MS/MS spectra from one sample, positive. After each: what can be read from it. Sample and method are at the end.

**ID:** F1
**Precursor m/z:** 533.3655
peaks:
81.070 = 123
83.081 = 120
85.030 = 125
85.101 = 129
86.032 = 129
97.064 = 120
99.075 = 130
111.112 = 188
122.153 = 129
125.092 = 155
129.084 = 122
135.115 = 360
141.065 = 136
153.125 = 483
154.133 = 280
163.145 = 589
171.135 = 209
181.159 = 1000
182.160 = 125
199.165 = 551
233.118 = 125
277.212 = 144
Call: Ion formula probably C28H53O9+. Some main peaks are unassigned, so the spectrum may be mixed. RT = 461 s

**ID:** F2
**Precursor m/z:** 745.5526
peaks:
95.083 = 77
110.104 = 63
121.104 = 63
123.114 = 94
135.123 = 62
136.121 = 74
164.019 = 64
164.147 = 66
165.108 = 71
184.070 = 549
185.072 = 114
265.254 = 100 (C18H33O+)
308.295 = 93 (C20H38NO+)
339.279 = 107
361.298 = 107
391.315 = 75
420.339 = 63
433.345 = 63
603.534 = 1000
604.535 = 480
605.550 = 179
606.562 = 217
Call: Ion formula probably C40H78N2O8P+. Class: Glycerophospholipids. RT = 577 s

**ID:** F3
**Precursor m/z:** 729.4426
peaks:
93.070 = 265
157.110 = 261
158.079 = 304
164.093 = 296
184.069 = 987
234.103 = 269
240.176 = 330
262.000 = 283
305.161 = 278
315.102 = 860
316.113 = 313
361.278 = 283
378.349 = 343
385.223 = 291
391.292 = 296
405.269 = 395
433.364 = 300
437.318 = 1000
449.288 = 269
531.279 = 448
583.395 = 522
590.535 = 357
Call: Ion formula probably C36H66NaO13+. Another ion of the same compound would help confirm this. RT = 503 s

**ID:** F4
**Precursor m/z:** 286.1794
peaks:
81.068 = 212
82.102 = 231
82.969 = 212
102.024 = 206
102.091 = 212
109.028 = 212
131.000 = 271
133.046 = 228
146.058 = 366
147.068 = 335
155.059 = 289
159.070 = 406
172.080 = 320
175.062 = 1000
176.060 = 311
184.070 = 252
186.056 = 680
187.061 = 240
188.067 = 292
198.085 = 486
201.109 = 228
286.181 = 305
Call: Ion formula probably C18H24NO2+. Some main peaks are unassigned, so the spectrum may be mixed. RT = 362 s

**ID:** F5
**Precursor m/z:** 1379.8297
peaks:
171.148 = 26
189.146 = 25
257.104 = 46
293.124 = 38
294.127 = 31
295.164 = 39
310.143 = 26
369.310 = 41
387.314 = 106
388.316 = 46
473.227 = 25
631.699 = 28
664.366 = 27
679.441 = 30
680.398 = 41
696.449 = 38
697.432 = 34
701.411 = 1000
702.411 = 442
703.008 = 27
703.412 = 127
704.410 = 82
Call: Ion formula probably C68H124NaO26+. Another ion of the same compound would help confirm this. Some main peaks are unassigned, so the spectrum may be mixed. RT = 462 s

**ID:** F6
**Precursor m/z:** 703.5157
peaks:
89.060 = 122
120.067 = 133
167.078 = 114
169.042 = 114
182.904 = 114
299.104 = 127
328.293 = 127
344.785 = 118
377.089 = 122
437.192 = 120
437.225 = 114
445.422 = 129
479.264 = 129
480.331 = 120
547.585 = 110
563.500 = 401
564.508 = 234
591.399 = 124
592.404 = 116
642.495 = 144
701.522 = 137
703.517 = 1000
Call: Fragments with one fitting formula: 89.060 C4H9O2+. No formula scored well. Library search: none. RT = 682 s

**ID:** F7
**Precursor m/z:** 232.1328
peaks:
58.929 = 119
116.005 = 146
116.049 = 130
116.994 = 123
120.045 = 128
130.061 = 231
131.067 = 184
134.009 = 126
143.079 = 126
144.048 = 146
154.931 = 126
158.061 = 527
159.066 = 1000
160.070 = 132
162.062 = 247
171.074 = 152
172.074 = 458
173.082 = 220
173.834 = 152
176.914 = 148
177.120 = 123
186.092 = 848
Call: Likely formula C14H17NO2 ([M+H]+, ion C14H18NO2+). Some main peaks are unassigned, so the spectrum may be mixed. RT = 282 s

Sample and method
Source: Pseudomonas aeruginosa
Mass spectrometer: maXis
Strain: PA14
Treatment: bicarbonate
Study: Bicarbonate and Pseudomonas 3D
Repository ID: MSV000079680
